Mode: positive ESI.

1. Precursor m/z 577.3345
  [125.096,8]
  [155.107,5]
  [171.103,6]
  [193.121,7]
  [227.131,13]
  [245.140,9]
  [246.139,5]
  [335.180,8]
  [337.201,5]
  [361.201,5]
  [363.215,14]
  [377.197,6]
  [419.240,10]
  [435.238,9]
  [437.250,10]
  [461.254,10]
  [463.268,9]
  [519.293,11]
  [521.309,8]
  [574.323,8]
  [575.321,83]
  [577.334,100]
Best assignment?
Fragments with one fitting formula: 155.107 C9H15O2+. Observed at 6.2 min.

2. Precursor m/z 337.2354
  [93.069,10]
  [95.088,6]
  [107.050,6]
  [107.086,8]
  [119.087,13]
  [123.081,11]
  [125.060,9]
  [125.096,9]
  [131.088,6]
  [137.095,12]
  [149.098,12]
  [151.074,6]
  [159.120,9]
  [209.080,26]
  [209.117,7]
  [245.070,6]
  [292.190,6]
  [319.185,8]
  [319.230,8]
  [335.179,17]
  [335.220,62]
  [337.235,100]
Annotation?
Fragments with one fitting formula: 125.060 C7H9O2+, 123.081 C8H11O+. Observed at 6.2 min.

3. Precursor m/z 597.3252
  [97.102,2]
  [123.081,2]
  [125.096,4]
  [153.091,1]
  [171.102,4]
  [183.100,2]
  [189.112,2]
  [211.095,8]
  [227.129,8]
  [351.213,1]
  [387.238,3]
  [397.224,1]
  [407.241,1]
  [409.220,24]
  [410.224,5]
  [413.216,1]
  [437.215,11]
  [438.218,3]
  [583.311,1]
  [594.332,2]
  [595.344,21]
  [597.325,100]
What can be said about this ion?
Tentative composition C29H50NaO11+. Observed at 6.3 min.

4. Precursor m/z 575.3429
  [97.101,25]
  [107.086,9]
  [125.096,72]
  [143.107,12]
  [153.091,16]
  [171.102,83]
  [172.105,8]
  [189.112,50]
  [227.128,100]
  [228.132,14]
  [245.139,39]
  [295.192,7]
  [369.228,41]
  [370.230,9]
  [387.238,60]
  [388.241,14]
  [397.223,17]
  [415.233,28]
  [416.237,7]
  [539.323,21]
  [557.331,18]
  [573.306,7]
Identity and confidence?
Neutral losses: 2 H2O to 539.323. Tentative composition C29H51O11+. Observed at 6.3 min.

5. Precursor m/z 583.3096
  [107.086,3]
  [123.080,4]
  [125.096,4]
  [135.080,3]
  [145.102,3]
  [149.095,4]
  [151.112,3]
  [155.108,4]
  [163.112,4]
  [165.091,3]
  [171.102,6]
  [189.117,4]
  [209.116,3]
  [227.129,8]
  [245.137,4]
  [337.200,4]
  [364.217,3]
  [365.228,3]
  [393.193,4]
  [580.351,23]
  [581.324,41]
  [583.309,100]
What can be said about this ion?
Fragments with one fitting formula: 171.102 C9H15O3+, 163.112 C11H15O+, 151.112 C10H15O+, 145.102 C11H13+. Observed at 6.3 min.

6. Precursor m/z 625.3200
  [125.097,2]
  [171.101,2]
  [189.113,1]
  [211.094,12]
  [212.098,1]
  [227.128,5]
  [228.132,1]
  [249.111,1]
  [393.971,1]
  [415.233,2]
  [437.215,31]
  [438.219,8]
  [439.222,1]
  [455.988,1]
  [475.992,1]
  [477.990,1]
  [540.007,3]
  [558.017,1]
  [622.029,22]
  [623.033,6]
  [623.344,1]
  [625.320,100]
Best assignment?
Tentative composition C30H50NaO12+. Observed at 6.4 min.

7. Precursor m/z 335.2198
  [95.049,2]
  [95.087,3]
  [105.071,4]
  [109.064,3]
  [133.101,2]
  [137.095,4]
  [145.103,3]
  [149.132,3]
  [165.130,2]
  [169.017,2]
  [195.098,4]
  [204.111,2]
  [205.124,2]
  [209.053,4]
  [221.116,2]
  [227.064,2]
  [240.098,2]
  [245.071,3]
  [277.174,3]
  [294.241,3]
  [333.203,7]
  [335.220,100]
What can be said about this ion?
Tentative composition C18H32NaO4+. Observed at 6.4 min.

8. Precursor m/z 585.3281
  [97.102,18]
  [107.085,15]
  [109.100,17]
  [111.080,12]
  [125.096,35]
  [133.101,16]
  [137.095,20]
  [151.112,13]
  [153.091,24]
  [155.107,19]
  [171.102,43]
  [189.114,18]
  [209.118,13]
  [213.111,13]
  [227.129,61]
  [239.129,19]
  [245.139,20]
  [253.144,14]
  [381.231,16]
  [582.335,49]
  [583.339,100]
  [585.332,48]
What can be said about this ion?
Tentative composition C30H49O11+. Another ion of the same compound would help confirm this. (p = 0.86). Observed at 6.4 min.

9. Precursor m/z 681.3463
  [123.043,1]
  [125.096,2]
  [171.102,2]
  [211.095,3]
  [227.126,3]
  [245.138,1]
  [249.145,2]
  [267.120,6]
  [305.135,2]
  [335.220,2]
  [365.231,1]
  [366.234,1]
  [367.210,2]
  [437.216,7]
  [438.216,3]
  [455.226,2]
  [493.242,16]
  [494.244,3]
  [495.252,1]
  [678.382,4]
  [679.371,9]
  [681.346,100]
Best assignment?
Fragments with one fitting formula: 171.102 C9H15O3+. Observed at 6.5 min.

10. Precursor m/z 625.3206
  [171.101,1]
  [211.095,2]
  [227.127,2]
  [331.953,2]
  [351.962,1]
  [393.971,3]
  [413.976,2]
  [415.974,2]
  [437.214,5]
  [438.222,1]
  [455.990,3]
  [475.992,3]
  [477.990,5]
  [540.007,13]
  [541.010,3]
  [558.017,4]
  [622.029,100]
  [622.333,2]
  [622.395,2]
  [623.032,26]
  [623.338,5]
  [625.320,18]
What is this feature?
Tentative composition C30H50NaO12+. A better scan would help confirm this. Much of the strong signal is not assigned to this ion. Observed at 6.5 min.

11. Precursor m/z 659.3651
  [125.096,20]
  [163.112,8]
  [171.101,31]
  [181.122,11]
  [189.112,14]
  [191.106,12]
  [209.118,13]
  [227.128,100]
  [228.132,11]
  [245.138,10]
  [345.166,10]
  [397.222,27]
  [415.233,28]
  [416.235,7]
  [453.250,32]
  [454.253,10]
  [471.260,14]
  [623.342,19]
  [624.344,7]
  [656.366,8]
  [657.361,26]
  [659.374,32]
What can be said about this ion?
Fragments with one fitting formula: 163.112 C11H15O+. Observed at 6.5 min.

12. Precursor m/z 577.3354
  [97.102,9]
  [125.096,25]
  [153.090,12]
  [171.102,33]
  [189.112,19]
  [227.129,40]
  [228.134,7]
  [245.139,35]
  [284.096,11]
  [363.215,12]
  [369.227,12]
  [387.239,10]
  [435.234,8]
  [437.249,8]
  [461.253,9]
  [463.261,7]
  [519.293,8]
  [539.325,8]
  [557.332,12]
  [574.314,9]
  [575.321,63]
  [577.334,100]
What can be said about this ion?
Fragments with one fitting formula: 171.102 C9H15O3+. Observed at 6.5 min.

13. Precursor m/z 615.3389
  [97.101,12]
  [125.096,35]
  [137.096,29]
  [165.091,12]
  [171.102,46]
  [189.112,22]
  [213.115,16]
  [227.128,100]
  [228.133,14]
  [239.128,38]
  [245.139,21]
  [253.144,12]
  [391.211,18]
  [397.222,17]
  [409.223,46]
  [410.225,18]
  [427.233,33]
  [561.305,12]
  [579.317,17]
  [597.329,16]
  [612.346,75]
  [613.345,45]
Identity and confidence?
Neutral losses: H2O to 597.329, 2 H2O to 579.317. Fragments with one fitting formula: 171.102 C9H15O3+, 97.101 C7H13+. Observed at 6.5 min.

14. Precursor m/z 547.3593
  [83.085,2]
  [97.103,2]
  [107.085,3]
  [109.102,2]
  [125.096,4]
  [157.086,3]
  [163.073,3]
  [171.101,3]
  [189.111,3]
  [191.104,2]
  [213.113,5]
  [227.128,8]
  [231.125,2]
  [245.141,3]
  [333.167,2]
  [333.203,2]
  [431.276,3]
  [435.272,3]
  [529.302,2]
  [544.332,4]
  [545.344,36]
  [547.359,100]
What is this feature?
Fragments with one fitting formula: 157.086 C8H13O3+, 107.085 C8H11+, 83.085 C6H11+. Observed at 6.5 min.

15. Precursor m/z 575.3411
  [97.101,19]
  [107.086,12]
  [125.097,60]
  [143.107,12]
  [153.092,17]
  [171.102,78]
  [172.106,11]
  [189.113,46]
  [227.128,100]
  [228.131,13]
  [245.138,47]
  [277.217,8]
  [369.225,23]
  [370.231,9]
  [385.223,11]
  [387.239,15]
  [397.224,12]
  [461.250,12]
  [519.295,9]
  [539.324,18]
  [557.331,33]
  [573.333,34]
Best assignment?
Neutral losses: H2O to 557.331. Tentative composition C29H51O11+. Observed at 6.6 min.

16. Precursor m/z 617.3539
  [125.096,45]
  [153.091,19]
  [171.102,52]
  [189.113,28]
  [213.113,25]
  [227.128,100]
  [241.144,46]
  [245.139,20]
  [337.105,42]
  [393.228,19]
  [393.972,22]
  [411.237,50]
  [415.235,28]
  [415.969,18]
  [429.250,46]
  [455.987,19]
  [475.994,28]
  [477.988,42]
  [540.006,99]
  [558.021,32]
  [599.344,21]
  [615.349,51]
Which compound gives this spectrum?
Neutral losses: H2O to 599.344. Tentative composition C31H53O12+. Observed at 6.6 min.

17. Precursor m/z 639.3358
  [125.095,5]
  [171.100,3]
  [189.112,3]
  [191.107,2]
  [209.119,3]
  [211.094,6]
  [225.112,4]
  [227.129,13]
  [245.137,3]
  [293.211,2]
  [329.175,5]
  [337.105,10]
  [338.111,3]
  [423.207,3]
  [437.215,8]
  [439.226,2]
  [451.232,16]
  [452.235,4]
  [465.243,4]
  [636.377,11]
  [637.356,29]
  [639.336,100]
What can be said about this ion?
Tentative composition C31H52NaO12+. A better scan would help confirm this. (p = 0.87). Observed at 6.6 min.

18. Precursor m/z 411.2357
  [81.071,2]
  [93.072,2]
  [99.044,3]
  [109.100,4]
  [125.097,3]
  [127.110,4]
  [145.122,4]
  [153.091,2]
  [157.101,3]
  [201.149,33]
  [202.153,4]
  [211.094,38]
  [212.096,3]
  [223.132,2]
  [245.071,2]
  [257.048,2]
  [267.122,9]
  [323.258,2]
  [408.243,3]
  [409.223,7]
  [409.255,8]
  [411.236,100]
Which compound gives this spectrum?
Peaks explained: 267.122 C12H20NaO5+, 211.094 C9H16NaO4+, 201.149 C11H21O3+. Tentative composition C20H36NaO7+. Observed at 6.6 min.

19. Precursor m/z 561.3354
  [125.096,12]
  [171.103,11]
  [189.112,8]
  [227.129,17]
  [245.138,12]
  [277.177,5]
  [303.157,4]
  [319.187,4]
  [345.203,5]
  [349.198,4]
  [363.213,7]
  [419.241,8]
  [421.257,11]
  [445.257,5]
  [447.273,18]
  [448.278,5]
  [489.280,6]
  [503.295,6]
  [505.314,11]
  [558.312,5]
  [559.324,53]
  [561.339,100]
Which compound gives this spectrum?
Not annotated. Observed at 6.7 min.

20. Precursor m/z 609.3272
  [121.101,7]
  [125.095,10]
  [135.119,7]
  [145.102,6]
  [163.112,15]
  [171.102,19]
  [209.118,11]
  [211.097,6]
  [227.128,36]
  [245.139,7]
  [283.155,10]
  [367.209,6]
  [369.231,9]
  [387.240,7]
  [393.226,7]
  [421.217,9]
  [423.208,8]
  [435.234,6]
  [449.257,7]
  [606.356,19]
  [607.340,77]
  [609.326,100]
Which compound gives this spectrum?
Fragments with one fitting formula: 171.102 C9H15O3+, 163.112 C11H15O+. Observed at 6.7 min.

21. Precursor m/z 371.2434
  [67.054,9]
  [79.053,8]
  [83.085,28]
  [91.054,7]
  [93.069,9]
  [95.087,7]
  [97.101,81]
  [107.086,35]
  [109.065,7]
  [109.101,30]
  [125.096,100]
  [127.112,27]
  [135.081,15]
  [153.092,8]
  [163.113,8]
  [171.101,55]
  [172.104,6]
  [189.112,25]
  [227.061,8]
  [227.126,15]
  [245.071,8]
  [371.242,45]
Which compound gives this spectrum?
Ion C20H35O6+, likely [M+H]+ of C20H34O6; structure open. A better scan would help confirm this. (p = 0.76). Observed at 6.7 min.

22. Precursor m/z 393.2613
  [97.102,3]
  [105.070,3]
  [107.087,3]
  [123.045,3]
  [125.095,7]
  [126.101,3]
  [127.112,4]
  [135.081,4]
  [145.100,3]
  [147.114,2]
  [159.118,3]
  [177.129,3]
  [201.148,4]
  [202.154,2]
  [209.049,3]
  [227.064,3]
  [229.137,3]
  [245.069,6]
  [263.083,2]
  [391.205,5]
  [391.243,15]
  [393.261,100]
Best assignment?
Fragments with one fitting formula: 159.118 C12H15+, 135.081 C9H11O+, 127.112 C8H15O+, 105.070 C8H9+. Observed at 6.7 min.

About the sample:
Source: Homo sapiens
MS platform: maXis
Study design: Untargeted metabolomics of human fecal and plasma samples, a subset of two larger datasets, matched between the two sample types.
Preparation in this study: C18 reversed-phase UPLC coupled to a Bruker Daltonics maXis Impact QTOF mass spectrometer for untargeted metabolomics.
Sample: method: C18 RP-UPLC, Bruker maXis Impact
Data set: ONR Fecal match - ONR Plasma match
